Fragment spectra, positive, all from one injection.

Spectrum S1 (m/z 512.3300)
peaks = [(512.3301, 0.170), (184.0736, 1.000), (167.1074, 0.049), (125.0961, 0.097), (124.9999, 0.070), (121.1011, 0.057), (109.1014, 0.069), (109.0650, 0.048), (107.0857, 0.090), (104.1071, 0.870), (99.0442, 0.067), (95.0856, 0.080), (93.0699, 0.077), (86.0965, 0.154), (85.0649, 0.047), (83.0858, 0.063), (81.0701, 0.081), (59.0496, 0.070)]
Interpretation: Small ions: 109.1014 C8H13+, 107.0857 C8H11+, 104.1071 C5H14NO+, 99.0442 C5H7O2+, 95.0856 C7H11+, 93.0699 C7H9+, 86.0965 C5H12N+, 83.0858 C6H11+, 81.0701 C6H9+, 59.0496 C3H7O+. Often a marker: 104.1071 (choline); isomers are possible. No formula scored well. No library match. Elutes at 4.8 min.

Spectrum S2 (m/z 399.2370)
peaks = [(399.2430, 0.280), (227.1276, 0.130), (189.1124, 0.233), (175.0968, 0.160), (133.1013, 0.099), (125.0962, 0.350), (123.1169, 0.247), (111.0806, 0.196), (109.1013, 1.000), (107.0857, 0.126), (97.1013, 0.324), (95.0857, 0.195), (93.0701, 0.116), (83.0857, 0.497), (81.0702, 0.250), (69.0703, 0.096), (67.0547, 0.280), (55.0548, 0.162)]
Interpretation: Ranked ion formulas (unconfirmed): C21H35O7+ 0.85. Under C21H35O7+: assigned ions: 227.1276 C12H19O4+, 189.1124 C9H17O4+, 175.0968 C8H15O4+, 123.1169 C9H15+, 111.0806 C7H11O+, 109.1013 C8H13+, 107.0857 C8H11+, 97.1013 C7H13+, 95.0857 C7H11+, 93.0701 C7H9+, 83.0857 C6H11+, 81.0702 C6H9+, 69.0703 C5H9+, 67.0547 C5H7+, 55.0548 C4H7+. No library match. Elutes at 4.8 min.

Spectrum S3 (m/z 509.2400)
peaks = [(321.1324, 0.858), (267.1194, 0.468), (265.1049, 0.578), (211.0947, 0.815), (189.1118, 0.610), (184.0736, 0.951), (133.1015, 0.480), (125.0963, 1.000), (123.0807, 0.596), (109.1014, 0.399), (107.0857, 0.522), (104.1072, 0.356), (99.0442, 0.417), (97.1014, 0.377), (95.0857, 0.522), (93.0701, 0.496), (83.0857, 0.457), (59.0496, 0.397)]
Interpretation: Small ions: 123.0807 C8H11O+, 109.1014 C8H13+, 107.0857 C8H11+, 104.1072 C5H14NO+, 99.0442 C5H7O2+, 97.1014 C7H13+, 95.0857 C7H11+, 93.0701 C7H9+, 83.0857 C6H11+, 59.0496 C3H7O+. Often a marker: 104.1072 (choline); isomers are possible. No formula scored well. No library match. Elutes at 4.8 min.

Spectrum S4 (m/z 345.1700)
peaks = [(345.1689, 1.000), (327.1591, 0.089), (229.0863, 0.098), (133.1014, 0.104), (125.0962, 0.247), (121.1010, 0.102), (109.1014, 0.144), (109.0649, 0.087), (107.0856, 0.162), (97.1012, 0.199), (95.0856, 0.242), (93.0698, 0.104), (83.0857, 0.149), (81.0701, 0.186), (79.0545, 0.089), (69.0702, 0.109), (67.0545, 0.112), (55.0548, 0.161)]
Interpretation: Ion formula probably C20H25O5+. This spectrum alone may not be enough to confirm it. Estimated probability 0.59. Elutes at 4.8 min.
Peak formulas, by exact mass: m/z 55.0548 C4H7+; m/z 67.0545 C5H7+; m/z 69.0702 C5H9+; m/z 79.0545 C6H7+; m/z 81.0701 C6H9+; m/z 83.0857 C6H11+; m/z 93.0698 C7H9+; m/z 95.0856 C7H11+; m/z 97.1012 C7H13+; m/z 107.0856 C8H11+; m/z 109.0649 C7H9O+; m/z 109.1014 C8H13+; m/z 229.0863 C14H13O3+; m/z 327.1591 C20H23O4+; m/z 345.1689 C20H25O5+ (precursor)

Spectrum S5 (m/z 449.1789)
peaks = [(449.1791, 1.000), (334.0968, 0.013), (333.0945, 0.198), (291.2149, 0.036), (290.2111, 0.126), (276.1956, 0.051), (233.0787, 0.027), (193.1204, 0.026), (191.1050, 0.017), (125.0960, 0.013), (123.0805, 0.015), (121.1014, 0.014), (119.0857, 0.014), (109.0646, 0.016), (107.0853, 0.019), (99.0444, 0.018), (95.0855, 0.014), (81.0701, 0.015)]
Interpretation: Ion formula probably C21H30NaO9+. This ion alone may not settle the call. Estimated probability 0.61. Elutes at 4.8 min.
Peak formulas, by exact mass: m/z 81.0701 C6H9+; m/z 95.0855 C7H11+; m/z 99.0444 C5H7O2+; m/z 107.0853 C8H11+; m/z 109.0646 C7H9O+; m/z 119.0857 C9H11+; m/z 123.0805 C8H11O+; m/z 191.1050 C10H16NaO2+; m/z 193.1204 C10H18NaO2+; m/z 233.0787 C11H14NaO4+; m/z 333.0945 C15H18NaO7+; m/z 449.1791 C21H30NaO9+ (precursor)

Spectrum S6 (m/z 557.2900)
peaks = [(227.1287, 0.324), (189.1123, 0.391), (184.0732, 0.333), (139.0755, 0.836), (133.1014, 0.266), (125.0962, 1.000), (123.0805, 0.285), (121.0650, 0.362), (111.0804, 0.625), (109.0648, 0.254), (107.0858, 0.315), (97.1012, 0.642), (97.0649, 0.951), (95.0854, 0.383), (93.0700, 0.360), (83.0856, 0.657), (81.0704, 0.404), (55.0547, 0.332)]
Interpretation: Ranked ion formulas (unconfirmed): C35H41O6+ 0.60. Under C35H41O6+: peaks explained: 227.1287 C12H19O4+, 189.1123 C9H17O4+, 139.0755 C8H11O2+, 123.0805 C8H11O+, 121.0650 C8H9O+, 111.0804 C7H11O+, 109.0648 C7H9O+, 107.0858 C8H11+, 97.1012 C7H13+, 97.0649 C6H9O+, 95.0854 C7H11+, 93.0700 C7H9+, 83.0856 C6H11+, 81.0704 C6H9+, 55.0547 C4H7+. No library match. Elutes at 4.8 min.

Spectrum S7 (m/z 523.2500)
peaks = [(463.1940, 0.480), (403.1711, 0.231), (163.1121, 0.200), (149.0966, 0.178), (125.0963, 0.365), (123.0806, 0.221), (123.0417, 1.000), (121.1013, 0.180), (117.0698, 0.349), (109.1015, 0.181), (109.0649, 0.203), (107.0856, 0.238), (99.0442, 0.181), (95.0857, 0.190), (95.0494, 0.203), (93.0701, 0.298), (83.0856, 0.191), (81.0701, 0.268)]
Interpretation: Small ions: 163.1121 C11H15O+, 149.0966 C10H13O+, 123.0806 C8H11O+, 117.0698 C9H9+, 109.1015 C8H13+, 109.0649 C7H9O+, 107.0856 C8H11+, 99.0442 C5H7O2+, 95.0857 C7H11+, 95.0494 C6H7O+, 93.0701 C7H9+, 83.0856 C6H11+, 81.0701 C6H9+. No formula scored well. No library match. Elutes at 4.8 min.

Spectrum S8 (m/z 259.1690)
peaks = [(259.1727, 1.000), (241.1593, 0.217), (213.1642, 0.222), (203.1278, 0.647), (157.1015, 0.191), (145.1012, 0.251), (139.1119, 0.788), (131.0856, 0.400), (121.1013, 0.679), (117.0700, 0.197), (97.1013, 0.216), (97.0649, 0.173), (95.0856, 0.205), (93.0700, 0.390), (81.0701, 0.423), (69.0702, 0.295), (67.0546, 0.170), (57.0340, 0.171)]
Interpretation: Neutral losses: H2O to 241.1593, CH2O2 to 213.1642. Small ions: 157.1015 C12H13+, 145.1012 C11H13+, 139.1119 C9H15O+, 131.0856 C10H11+, 117.0700 C9H9+, 97.1013 C7H13+, 97.0649 C6H9O+, 95.0856 C7H11+, 93.0700 C7H9+, 81.0701 C6H9+, 69.0702 C5H9+, 67.0546 C5H7+, 57.0340 C3H5O+. No formula scored well. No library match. Elutes at 4.8 min.

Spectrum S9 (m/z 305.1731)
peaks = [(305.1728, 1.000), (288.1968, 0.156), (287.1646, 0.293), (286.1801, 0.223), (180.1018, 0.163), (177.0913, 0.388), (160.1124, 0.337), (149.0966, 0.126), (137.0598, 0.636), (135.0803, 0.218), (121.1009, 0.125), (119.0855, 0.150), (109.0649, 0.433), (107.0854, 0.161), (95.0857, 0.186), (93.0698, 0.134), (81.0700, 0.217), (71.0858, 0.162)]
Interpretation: Small ions: 160.1124 C11H14N+, 149.0966 C10H13O+, 135.0803 C9H11O+, 119.0855 C9H11+, 109.0649 C7H9O+, 107.0854 C8H11+, 95.0857 C7H11+, 93.0698 C7H9+, 81.0700 C6H9+, 71.0858 C5H11+. No formula scored well. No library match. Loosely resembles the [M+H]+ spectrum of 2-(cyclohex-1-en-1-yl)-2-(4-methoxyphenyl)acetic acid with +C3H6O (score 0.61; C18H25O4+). Elutes at 4.8 min.

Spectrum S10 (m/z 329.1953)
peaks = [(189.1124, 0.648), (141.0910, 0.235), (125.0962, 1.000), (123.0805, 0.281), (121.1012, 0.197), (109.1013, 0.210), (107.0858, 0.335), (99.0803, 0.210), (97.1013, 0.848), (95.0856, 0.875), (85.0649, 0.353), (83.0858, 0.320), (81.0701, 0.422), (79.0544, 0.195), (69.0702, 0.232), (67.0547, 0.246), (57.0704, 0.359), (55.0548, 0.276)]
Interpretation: Likely formula C17H28O6 ([M+H]+, ion C17H29O6+). Estimated probability 0.77. Elutes at 4.8 min.
Peak formulas, by exact mass: m/z 55.0548 C4H7+; m/z 57.0704 C4H9+; m/z 67.0547 C5H7+; m/z 69.0702 C5H9+; m/z 79.0544 C6H7+; m/z 81.0701 C6H9+; m/z 83.0858 C6H11+; m/z 85.0649 C5H9O+; m/z 95.0856 C7H11+; m/z 97.1013 C7H13+; m/z 99.0803 C6H11O+; m/z 107.0858 C8H11+; m/z 109.1013 C8H13+; m/z 123.0805 C8H11O+; m/z 141.0910 C8H13O2+; m/z 189.1124 C9H17O4+

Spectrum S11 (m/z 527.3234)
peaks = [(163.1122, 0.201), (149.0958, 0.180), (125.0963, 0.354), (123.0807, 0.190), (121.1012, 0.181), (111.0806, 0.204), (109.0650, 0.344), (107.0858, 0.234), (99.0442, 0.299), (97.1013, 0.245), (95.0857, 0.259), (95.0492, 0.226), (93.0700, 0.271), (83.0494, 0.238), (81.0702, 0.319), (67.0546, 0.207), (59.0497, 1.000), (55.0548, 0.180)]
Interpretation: Likely formula C28H46O9 ([M+H]+, ion C28H47O9+). Estimated probability 0.80. Elutes at 4.8 min.
Peak formulas, by exact mass: m/z 55.0548 C4H7+; m/z 59.0497 C3H7O+; m/z 67.0546 C5H7+; m/z 81.0702 C6H9+; m/z 83.0494 C5H7O+; m/z 93.0700 C7H9+; m/z 95.0492 C6H7O+; m/z 95.0857 C7H11+; m/z 97.1013 C7H13+; m/z 99.0442 C5H7O2+; m/z 107.0858 C8H11+; m/z 109.0650 C7H9O+; m/z 111.0806 C7H11O+; m/z 123.0807 C8H11O+; m/z 149.0958 C10H13O+; m/z 163.1122 C11H15O+

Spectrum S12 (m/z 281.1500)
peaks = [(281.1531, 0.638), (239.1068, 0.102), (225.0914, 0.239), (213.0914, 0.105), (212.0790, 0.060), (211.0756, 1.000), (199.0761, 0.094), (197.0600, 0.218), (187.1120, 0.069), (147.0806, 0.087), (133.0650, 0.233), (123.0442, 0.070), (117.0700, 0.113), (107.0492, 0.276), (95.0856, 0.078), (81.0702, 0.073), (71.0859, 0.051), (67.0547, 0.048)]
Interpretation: Ion formula probably C17H22NaO2+. This ion alone may not settle the call. Much of the strong signal is not assigned to this ion. Elutes at 4.8 min.

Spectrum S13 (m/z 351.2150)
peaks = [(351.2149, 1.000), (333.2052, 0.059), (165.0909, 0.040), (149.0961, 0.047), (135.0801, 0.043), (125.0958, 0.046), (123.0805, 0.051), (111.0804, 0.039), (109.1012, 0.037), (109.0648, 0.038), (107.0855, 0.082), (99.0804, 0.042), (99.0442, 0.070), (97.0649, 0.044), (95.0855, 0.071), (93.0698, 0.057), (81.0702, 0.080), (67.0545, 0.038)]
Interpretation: Ion formula probably C18H32NaO5+. Estimated probability 0.56. Elutes at 4.8 min.
Peak formulas, by exact mass: m/z 67.0545 C5H7+; m/z 81.0702 C6H9+; m/z 93.0698 C7H9+; m/z 95.0855 C7H11+; m/z 97.0649 C6H9O+; m/z 99.0442 C5H7O2+; m/z 99.0804 C6H11O+; m/z 107.0855 C8H11+; m/z 109.0648 C7H9O+; m/z 109.1012 C8H13+; m/z 111.0804 C7H11O+; m/z 123.0805 C8H11O+; m/z 135.0801 C9H11O+; m/z 149.0961 C10H13O+; m/z 165.0909 C10H13O2+; m/z 333.2052 C18H30NaO4+; m/z 351.2149 C18H32NaO5+ (precursor)

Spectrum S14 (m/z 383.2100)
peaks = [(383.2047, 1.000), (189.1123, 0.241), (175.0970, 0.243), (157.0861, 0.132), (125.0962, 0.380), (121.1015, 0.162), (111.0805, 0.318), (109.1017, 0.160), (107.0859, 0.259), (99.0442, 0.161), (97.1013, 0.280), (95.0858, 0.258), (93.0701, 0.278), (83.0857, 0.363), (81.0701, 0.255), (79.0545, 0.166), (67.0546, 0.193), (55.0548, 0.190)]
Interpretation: Ranked ion formulas (unconfirmed): C17H35O7S+ 0.81. Top candidate: [M+H]+ of C17H34O7S. Under C17H35O7S+: assigned ions: 189.1123 C9H17O4+, 175.0970 C8H15O4+, 157.0861 C8H13O3+, 111.0805 C7H11O+, 109.1017 C8H13+, 107.0859 C8H11+, 99.0442 C5H7O2+, 97.1013 C7H13+, 95.0858 C7H11+, 93.0701 C7H9+, 83.0857 C6H11+, 81.0701 C6H9+, 79.0545 C6H7+, 67.0546 C5H7+, 55.0548 C4H7+. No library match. Elutes at 4.8 min.

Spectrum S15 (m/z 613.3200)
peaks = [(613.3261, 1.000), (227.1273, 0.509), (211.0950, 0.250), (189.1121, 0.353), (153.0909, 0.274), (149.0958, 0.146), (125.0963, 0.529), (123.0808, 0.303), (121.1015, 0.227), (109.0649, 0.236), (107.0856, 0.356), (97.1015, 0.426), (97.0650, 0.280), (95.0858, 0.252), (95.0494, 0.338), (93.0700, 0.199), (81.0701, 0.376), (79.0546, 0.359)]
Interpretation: Small ions: 123.0808 C8H11O+, 109.0649 C7H9O+, 107.0856 C8H11+, 97.1015 C7H13+, 97.0650 C6H9O+, 95.0858 C7H11+, 95.0494 C6H7O+, 93.0700 C7H9+, 81.0701 C6H9+, 79.0546 C6H7+. No formula scored well. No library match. Elutes at 4.8 min.

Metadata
Organism: Homo sapiens
Mass spectrometer: Q Exactive
Preparation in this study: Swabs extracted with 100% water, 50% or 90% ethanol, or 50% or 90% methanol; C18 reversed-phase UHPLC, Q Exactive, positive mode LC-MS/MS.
Method: C18 RP-UHPLC Q Exactive positive
Swab type: S3
Extract: 90% methanol
Material: feces
Data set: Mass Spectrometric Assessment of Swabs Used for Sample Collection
